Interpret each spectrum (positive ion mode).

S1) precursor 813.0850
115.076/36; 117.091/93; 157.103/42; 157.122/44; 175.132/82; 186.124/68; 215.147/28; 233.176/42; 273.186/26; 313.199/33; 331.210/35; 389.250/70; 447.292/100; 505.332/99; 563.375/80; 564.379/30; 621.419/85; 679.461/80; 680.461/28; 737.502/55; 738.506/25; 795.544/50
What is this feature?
Low-mass fragments fit 117.091 C6H13O2+, 115.076 C6H11O2+. Retention time: 9.8 min.

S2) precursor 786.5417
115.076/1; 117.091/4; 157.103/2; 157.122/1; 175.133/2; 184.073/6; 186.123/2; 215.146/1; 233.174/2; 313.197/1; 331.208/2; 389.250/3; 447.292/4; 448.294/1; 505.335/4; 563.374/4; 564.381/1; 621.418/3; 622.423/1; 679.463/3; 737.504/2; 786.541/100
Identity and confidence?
Best ion formula, uncertain: C44H78NNaO7P+. Another ion of the same compound would help confirm this. Retention time: 9.6 min.

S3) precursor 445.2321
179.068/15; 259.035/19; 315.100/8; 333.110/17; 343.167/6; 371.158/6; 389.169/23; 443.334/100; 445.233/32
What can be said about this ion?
Best ion formula, uncertain: C20H39NaO7P+. Retention time: 9.9 min.

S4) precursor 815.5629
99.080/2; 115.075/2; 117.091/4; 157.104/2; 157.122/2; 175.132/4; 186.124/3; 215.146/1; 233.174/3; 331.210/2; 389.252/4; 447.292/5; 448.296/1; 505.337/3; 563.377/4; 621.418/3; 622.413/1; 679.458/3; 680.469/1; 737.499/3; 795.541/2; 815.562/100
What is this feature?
Low-mass fragments fit 99.080 C6H11O+. Retention time: 9.8 min.

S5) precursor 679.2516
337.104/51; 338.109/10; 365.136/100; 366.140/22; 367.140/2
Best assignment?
Formula candidates: C26H44N2NaO17+ (100% of fragment height). Retention time: 9.7 min.

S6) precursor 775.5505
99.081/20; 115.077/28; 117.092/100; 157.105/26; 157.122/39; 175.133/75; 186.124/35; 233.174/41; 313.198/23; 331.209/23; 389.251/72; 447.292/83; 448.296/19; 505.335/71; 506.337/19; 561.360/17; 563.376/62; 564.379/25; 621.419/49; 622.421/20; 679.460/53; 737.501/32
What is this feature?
Low-mass fragments fit 117.092 C6H13O2+, 99.081 C6H11O+. Retention time: 9.6 min.

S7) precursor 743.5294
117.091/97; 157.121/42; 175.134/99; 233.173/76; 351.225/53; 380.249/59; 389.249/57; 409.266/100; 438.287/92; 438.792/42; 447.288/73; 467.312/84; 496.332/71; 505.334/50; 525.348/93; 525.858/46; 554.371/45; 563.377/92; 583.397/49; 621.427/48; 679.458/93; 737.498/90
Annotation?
Low-mass fragments fit 117.091 C6H13O2+. Retention time: 10.2 min.

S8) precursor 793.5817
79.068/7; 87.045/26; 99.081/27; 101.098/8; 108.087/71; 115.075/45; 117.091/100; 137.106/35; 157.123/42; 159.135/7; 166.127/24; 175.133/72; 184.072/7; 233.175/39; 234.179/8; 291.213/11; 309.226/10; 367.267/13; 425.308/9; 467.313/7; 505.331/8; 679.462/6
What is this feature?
Low-mass fragments fit 157.123 C9H17O2+, 117.091 C6H13O2+, 99.081 C6H11O+, 87.045 C4H7O2+. Retention time: 9.8 min.

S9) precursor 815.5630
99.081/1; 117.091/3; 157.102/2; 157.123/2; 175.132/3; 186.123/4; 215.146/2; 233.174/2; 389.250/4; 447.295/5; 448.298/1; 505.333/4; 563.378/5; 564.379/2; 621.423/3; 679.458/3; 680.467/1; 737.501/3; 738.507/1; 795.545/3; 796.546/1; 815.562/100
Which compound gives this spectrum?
Low-mass fragments fit 157.123 C9H17O2+, 157.102 C12H13+, 117.091 C6H13O2+, 99.081 C6H11O+. Retention time: 9.8 min.

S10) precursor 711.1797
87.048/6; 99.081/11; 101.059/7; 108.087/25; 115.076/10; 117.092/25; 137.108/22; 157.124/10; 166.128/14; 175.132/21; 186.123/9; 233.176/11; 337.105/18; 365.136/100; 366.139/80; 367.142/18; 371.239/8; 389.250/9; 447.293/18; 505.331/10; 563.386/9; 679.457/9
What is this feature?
Low-mass fragments fit 137.108 C8H13N2+, 117.092 C6H13O2+, 115.076 C6H11O2+. Retention time: 9.5 min.

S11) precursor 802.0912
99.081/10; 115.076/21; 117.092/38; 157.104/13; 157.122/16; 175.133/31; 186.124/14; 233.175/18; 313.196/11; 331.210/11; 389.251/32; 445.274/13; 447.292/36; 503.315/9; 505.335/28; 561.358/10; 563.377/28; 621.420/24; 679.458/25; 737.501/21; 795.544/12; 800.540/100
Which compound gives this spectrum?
Low-mass fragments fit 117.092 C6H13O2+, 115.076 C6H11O2+. Retention time: 9.9 min.

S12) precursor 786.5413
108.086/2; 117.092/6 C6H13O2+; 157.103/3; 157.124/3; 175.133/4 C9H19O3+; 184.073/50; 185.076/4; 186.125/3 C11H17NNa+; 233.174/3 C12H25O4+; 313.200/2; 331.209/1; 337.107/2; 389.251/4; 445.233/2; 447.294/5; 505.335/4; 563.378/4; 621.418/3; 679.463/3; 737.503/2; 784.581/2; 786.543/100 precursor
Which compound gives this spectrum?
Best ion formula, uncertain: C44H78NNaO7P+. Another ion of the same compound would help confirm this. Retention time: 9.6 min.

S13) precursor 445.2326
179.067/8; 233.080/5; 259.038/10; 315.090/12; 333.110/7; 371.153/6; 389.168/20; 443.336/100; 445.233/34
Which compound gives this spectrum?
Best ion formula, uncertain: C20H39NaO7P+. Another ion of the same compound would help confirm this. Much of the strong signal is not assigned to this ion. Retention time: 9.8 min.

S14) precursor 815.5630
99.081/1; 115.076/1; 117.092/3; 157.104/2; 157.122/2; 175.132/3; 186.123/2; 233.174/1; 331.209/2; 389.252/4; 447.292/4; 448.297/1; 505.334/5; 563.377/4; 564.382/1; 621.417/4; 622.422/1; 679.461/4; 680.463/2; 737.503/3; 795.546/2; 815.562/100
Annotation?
Low-mass fragments fit 117.092 C6H13O2+, 99.081 C6H11O+. Retention time: 9.9 min.

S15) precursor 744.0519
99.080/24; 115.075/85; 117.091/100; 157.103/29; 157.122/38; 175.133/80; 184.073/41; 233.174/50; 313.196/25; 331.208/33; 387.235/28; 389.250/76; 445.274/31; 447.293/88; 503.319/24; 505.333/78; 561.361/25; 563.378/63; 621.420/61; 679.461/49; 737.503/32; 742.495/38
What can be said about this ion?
Low-mass fragments fit 117.091 C6H13O2+, 115.075 C6H11O2+. Retention time: 9.5 min.

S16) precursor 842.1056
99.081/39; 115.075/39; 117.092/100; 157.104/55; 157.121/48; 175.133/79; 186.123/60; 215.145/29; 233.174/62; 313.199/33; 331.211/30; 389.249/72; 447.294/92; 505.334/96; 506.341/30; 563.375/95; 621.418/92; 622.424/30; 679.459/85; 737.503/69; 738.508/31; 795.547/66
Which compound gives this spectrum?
Low-mass fragments fit 115.075 C6H11O2+, 99.081 C6H11O+. Retention time: 10.1 min.

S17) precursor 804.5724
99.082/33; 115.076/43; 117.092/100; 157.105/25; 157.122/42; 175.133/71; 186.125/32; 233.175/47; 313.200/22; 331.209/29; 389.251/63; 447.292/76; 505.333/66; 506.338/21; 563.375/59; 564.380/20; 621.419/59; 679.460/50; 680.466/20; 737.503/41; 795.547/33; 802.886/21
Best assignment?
Low-mass fragments fit 117.092 C6H13O2+. Retention time: 9.8 min.

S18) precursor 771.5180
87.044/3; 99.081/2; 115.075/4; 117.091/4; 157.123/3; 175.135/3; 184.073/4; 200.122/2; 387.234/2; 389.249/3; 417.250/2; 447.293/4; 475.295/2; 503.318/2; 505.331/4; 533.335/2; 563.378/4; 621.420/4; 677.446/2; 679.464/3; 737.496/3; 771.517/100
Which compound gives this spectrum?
Low-mass fragments fit 157.123 C9H17O2+, 99.081 C6H11O+, 87.044 C4H7O2+. Retention time: 9.7 min.

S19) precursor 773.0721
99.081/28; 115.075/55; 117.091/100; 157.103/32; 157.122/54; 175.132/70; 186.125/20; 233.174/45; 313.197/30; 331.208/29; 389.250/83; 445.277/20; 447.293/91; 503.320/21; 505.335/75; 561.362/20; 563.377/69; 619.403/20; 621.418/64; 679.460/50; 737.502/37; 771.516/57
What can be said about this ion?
Low-mass fragments fit 117.091 C6H13O2+, 99.081 C6H11O+. Retention time: 9.7 min.

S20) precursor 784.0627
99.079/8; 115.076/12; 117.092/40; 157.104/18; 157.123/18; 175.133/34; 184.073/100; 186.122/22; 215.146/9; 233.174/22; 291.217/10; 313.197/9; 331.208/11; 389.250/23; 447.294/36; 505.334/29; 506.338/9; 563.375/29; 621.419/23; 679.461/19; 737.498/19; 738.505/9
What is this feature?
Low-mass fragments fit 157.123 C9H17O2+, 117.092 C6H13O2+. Retention time: 9.6 min.

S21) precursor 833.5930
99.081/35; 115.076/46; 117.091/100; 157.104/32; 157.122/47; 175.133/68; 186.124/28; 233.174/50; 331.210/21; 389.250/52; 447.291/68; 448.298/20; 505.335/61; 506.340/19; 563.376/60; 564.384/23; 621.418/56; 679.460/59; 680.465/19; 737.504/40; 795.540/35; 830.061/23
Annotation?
Low-mass fragments fit 157.122 C9H17O2+, 117.091 C6H13O2+. Retention time: 10.0 min.

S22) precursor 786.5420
115.076/1 C6H11O2+; 117.091/5 C6H13O2+; 157.104/2; 157.121/1; 175.133/3 C9H19O3+; 184.073/9; 186.124/2; 215.146/1; 233.174/2 C12H25O4+; 313.199/1; 331.208/2; 389.251/4; 447.292/4 C26H42NO3P+•; 505.335/4; 506.337/1; 563.377/4; 564.380/1; 621.418/3 C35H60NO6P+•; 622.420/1; 679.461/3 C38H66NO7P+•; 737.505/2; 786.542/100 precursor
Which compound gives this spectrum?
Best ion formula, uncertain: C44H78NNaO7P+. Another ion of the same compound would help confirm this. Retention time: 9.6 min.

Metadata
Source: Homo sapiens
Mass spectrometer: maXis
Preparation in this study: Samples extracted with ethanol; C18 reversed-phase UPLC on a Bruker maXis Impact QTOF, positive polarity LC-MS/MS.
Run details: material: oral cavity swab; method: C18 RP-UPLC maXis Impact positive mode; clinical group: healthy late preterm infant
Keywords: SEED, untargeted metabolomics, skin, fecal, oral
